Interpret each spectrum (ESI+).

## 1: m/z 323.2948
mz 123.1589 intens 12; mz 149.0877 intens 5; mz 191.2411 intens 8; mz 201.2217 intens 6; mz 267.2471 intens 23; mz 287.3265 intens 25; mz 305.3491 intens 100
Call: Composition C21H39O2+; not identified further. This scan alone may not settle the call. Much of the strong signal is not assigned to this ion. It comes off at 18.7 min.

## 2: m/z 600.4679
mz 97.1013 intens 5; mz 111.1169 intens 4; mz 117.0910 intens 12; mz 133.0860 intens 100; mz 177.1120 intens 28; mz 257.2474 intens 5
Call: [M+NH4]+ of C30H62O10; probably Polidocanol, CCCCCCCCCCCCOCCOCCOCCOCCOCCOCCOCCOCCOCCO or a near isomer. Likely class: Organooxygen compounds. It comes off at 18.7 min.
Chance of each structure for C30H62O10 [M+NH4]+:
- Polidocanol, CCCCCCCCCCCCOCCOCCOCCOCCOCCOCCOCCOCCOCCO, p=0.90
- not listed, p=0.10
Peak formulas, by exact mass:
- m/z 257.2474 C16H33O2+
- m/z 177.1120 C8H17O4+
- m/z 133.0860 C6H13O3+
- m/z 117.0910 C6H13O2+
- m/z 111.1169 C8H15+
- m/z 97.1013 C7H13+

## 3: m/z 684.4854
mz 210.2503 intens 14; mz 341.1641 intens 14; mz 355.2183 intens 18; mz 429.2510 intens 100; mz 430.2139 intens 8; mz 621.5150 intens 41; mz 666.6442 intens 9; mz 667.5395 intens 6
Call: Reads as siloxane background ion. This scan alone may not settle the call. It comes off at 18.8 min.

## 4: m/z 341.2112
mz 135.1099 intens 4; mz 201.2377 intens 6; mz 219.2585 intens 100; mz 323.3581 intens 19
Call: Composition C22H29O3+; not identified further. This scan alone may not settle the call. Much of the strong signal is not assigned to this ion. It comes off at 18.9 min.

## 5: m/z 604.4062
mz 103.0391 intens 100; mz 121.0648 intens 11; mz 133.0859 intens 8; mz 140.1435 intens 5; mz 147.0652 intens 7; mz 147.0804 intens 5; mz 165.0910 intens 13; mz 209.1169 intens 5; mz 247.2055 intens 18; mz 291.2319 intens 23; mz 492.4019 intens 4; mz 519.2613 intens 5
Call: Tentatively CCCCCCCCCc1ccc(OCCOCCOCCOCCOCCOCCOCCOCC(=O)O)cc1 (C31H54O10, [M+NH4]+). It comes off at 19.1 min.
Chance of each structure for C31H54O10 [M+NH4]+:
- CCCCCCCCCc1ccc(OCCOCCOCCOCCOCCOCCOCCOCC(=O)O)cc1, p=0.64
- CCC(C)CCC(CC)c1ccc(OCCOCCOCCOCCOCCOCCOCCOCC(=O)O)cc1, p=0.06
- not listed, p=0.30
Peak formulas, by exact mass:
- m/z 291.2319 C19H31O2+
- m/z 247.2055 C17H27O+
- m/z 209.1169 C12H17O3+
- m/z 165.0910 C10H13O2+
- m/z 147.0804 C10H11O+
- m/z 147.0652 C6H11O4+
- m/z 133.0859 C6H13O3+
- m/z 121.0648 C8H9O+
- m/z 103.0391 C4H7O3+

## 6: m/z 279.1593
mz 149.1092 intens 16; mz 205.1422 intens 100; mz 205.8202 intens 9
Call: Composition C16H23O4+; not identified further. This scan alone may not settle the call. It comes off at 19.2 min.

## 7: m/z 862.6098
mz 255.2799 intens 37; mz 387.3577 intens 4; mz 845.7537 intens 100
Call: Ion formula probably C42H88NO16+. This scan alone may not settle the call. Much of the strong signal is not assigned to this ion. It comes off at 19.2 min.

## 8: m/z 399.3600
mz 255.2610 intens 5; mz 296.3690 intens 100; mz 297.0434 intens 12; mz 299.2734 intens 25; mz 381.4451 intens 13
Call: Ion formula probably C23H47N2O3+. This scan alone may not settle the call. Much of the strong signal is not assigned to this ion. It comes off at 19.2 min.

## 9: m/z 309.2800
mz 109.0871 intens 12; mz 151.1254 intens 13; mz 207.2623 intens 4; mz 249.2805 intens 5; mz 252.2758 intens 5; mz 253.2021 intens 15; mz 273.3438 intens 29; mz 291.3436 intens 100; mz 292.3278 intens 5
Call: Composition C20H37O2+; not identified further. This scan alone may not settle the call. Much of the strong signal is not assigned to this ion. It comes off at 19.3 min.

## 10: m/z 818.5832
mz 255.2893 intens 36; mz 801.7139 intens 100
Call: Composition C40H84NO15+; not identified further. This scan alone may not settle the call. Much of the strong signal is not assigned to this ion. It comes off at 19.4 min.

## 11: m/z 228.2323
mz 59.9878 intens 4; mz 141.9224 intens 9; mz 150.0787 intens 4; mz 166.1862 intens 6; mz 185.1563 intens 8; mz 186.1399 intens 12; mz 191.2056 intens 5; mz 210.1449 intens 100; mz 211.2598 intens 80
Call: Ion formula probably C14H30NO+. This scan alone may not settle the call. Much of the strong signal is not assigned to this ion. It comes off at 19.4 min.

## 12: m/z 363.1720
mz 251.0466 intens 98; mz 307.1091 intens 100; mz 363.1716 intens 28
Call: Likely formula C20H27O4P ([M+H]+, ion C20H28O4P+). Likely class: Organic phosphoric acids and derivatives. It comes off at 19.4 min.
Chance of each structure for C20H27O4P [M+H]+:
- bis(4-tert-butylphenyl) hydrogen phosphate, CC(C)(C)c1ccc(OP(=O)(O)Oc2ccc(C(C)(C)C)cc2)cc1, p=0.28
- bis(2-tert-butylphenyl) hydrogen phosphate, CC(C)(C)c1ccccc1OP(=O)(O)Oc1ccccc1C(C)(C)C, p=0.08
- not listed, p=0.64
Peak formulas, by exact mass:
- m/z 363.1716 C20H28O4P+ precursor
- m/z 307.1091 C16H20O4P+ (C4H8 lost)
- m/z 251.0466 C12H12O4P+

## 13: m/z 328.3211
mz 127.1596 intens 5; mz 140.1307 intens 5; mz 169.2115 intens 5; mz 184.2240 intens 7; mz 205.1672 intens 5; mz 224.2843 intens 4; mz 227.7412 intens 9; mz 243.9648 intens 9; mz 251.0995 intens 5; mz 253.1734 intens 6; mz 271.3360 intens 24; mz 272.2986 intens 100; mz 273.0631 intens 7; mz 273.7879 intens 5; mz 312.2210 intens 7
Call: Composition C20H42NO2+; not identified further. Much of the strong signal is not assigned to this ion. It comes off at 19.5 min.

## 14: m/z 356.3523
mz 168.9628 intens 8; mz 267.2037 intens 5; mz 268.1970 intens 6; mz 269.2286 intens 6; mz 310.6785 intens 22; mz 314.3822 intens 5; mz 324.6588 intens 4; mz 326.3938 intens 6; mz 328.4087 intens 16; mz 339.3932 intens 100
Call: Composition C22H46NO2+; not identified further. Much of the strong signal is not assigned to this ion. It comes off at 19.5 min.

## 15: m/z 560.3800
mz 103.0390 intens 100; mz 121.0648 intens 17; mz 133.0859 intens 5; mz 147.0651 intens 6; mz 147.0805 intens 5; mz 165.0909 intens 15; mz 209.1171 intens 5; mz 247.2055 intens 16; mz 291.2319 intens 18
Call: Tentatively CCCCCCCCCc1ccc(OCCOCCOCCOCCOCCOCCOCC(=O)O)cc1 or a related isomer (C29H50O9, [M+NH4]+). It comes off at 19.5 min.
Chance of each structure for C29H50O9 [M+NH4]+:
- CCCCCCCCCc1ccc(OCCOCCOCCOCCOCCOCCOCC(=O)O)cc1, p=0.20
- CCC(C)CCC(CC)c1ccc(OCCOCCOCCOCCOCCOCCOCC(=O)O)cc1, p=0.06
- not listed, p=0.74
Peak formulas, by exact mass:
- m/z 291.2319 C19H31O2+
- m/z 247.2055 C17H27O+
- m/z 209.1171 C12H17O3+
- m/z 165.0909 C10H13O2+
- m/z 147.0805 C10H11O+
- m/z 147.0651 C6H11O4+
- m/z 133.0859 C6H13O3+
- m/z 121.0648 C8H9O+
- m/z 103.0390 C4H7O3+

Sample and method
Species: Homo sapiens
Acquired on: LTQ Orbitrap Velos
Time: 24 h
Method: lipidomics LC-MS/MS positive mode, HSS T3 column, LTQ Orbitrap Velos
Material: primary human airway epithelial cells
Treatment: mock infection
Title: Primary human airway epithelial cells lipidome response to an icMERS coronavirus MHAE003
